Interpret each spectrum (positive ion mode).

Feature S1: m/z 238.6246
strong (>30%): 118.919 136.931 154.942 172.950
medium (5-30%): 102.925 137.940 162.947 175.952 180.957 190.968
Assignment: Likely inorganic or metal-containing ion. RT 382 s.

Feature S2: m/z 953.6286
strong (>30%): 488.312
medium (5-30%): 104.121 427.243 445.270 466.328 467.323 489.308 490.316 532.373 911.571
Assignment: Ion formula probably C46H96N2NaO12P2+. Another ion of the same compound would help confirm this. RT 417 s.

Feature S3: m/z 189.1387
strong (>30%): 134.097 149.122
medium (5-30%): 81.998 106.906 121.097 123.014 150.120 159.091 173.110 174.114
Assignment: Likely formula C12H16N2 ([M+H]+, ion C12H17N2+). A better scan would help confirm this. RT 495 s.
Annotated peaks: m/z 134.097 C9H12N+ | m/z 159.091 C10H11N2+

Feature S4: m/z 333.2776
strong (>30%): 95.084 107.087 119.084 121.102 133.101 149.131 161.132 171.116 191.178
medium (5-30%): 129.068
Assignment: Ion formula probably C22H37O2+. RT 503 s.
Annotated peaks: m/z 95.084 C7H11+ | m/z 107.087 C8H11+ | m/z 119.084 C9H11+ | m/z 121.102 C9H13+ | m/z 129.068 C10H9+ | m/z 133.101 C10H13+ | m/z 149.131 C11H17+ | m/z 161.132 C12H17+ | m/z 171.116 C13H15+ | m/z 191.178 C14H23+

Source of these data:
Source: Acropora yongei
MS platform: maXis
Sample metadata: extract: 70% methanol; method: C18 UPLC, positive ESI, maXis Q-TOF; material: coral tissue extract
Project: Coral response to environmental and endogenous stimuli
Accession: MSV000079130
